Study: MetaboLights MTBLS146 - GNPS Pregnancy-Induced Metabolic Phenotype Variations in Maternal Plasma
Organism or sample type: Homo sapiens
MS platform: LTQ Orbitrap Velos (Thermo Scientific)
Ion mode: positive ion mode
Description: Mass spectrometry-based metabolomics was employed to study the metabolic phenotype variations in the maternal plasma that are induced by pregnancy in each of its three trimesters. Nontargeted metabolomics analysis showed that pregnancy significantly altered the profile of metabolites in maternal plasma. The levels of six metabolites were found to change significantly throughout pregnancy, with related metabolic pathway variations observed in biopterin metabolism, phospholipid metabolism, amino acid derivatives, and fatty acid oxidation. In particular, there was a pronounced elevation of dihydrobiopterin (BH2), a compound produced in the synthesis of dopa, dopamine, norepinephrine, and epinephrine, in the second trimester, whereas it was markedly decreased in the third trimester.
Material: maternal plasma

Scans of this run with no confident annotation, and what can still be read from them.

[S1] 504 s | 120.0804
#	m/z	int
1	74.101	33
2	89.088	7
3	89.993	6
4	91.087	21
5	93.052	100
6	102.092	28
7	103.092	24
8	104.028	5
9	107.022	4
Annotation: Ion formula probably C8H10N+. A better scan would help confirm this. Some main peaks are unassigned, so the spectrum may be mixed.

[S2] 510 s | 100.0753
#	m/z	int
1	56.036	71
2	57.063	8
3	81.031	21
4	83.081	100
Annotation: Ion formula probably C5H10NO+. Some main peaks are unassigned, so the spectrum may be mixed.

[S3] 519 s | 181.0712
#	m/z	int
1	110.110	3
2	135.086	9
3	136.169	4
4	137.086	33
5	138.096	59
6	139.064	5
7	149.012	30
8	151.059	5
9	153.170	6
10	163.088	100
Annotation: Ion formula C7H9N4O2+; adduct and structure open. A better scan would help confirm this. Some main peaks are unassigned, so the spectrum may be mixed.

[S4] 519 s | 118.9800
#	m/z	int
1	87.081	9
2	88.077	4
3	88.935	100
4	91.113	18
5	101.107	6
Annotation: Likely inorganic or metal-containing ion. Estimated probability 0.80.

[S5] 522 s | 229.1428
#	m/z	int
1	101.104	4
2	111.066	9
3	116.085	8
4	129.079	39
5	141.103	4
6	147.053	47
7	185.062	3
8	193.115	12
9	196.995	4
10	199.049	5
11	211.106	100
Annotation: Ion formula C12H21O4+; adduct and structure open. A better scan would help confirm this. Some main peaks are unassigned, so the spectrum may be mixed.

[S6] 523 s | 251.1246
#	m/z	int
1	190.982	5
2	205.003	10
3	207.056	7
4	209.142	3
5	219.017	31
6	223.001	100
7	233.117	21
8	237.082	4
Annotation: Ion formula C12H20NaO4+; adduct and structure open. This ion alone may not settle the call. Some main peaks are unassigned, so the spectrum may be mixed.

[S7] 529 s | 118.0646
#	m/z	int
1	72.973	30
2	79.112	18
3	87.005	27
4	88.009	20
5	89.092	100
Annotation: Ion formula probably C8H8N+. A better scan would help confirm this. Some main peaks are unassigned, so the spectrum may be mixed.

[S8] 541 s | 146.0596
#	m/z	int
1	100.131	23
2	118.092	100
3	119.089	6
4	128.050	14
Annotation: Ion formula probably C9H8NO+. A better scan would help confirm this. Some main peaks are unassigned, so the spectrum may be mixed.

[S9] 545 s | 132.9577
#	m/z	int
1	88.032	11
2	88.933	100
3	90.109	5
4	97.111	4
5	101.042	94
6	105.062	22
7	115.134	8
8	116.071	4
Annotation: Likely inorganic or metal-containing ion. A better scan would help confirm this. Estimated probability 0.70.

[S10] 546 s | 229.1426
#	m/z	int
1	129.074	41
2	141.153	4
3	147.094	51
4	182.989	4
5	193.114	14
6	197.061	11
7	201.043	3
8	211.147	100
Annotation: Ion formula C12H21O4+; adduct and structure open. A better scan would help confirm this. Some main peaks are unassigned, so the spectrum may be mixed.

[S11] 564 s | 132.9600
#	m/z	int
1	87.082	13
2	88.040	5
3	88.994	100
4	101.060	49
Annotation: Likely inorganic or metal-containing ion. A better scan would help confirm this. Estimated probability 0.78.

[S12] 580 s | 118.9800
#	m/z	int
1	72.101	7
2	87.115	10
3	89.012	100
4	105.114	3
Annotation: Likely inorganic or metal-containing ion. A better scan would help confirm this. Estimated probability 0.78.

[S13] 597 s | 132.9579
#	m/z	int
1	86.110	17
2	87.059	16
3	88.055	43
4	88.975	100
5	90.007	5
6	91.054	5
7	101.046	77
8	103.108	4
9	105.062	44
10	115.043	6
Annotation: Likely inorganic or metal-containing ion. A better scan would help confirm this. Estimated probability 0.65.

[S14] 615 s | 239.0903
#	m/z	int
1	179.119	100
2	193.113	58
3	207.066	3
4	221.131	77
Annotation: Ion formula probably C12H15O5+. A better scan would help confirm this. Some main peaks are unassigned, so the spectrum may be mixed.

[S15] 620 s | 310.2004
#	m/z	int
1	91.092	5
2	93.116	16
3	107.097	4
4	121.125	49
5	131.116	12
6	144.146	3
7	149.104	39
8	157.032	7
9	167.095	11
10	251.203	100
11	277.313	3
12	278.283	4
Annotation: Ion formula probably C15H29NNaO4+. This ion alone may not settle the call. Some main peaks are unassigned, so the spectrum may be mixed.

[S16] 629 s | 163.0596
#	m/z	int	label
1	121.089	5
2	130.959	9
3	133.050	100	C5H9O4+ loss of CH2O
4	134.000	6
5	135.095	19
6	145.145	6
7	148.999	11
Annotation: Ion formula probably C6H11O5+. A better scan would help confirm this. Estimated probability 0.72.

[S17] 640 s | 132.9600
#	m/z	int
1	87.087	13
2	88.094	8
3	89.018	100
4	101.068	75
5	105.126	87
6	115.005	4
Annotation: Likely inorganic or metal-containing ion. A better scan would help confirm this. Estimated probability 0.78.

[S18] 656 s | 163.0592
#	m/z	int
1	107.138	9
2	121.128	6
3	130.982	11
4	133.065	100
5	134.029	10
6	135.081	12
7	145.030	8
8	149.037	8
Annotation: Ion formula probably C6H11O5+. A better scan would help confirm this. Some main peaks are unassigned, so the spectrum may be mixed.

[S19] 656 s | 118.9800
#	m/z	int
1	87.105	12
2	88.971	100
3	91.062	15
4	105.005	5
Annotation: Likely inorganic or metal-containing ion. A better scan would help confirm this. Estimated probability 0.78.

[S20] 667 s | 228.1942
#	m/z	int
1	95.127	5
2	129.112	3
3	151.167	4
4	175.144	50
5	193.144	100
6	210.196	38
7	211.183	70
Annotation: Ion formula probably C13H26NO2+. A better scan would help confirm this. Some main peaks are unassigned, so the spectrum may be mixed.

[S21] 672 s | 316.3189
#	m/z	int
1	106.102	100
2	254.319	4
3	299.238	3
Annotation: Ion formula probably C19H42NO2+. A better scan would help confirm this. Some main peaks are unassigned, so the spectrum may be mixed.

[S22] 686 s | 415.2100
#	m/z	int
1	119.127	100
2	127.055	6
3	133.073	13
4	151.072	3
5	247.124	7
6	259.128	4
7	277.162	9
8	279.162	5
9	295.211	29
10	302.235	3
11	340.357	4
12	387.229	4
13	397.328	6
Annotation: Ion formula probably C22H32NaO6+. A better scan would help confirm this. Some main peaks are unassigned, so the spectrum may be mixed.
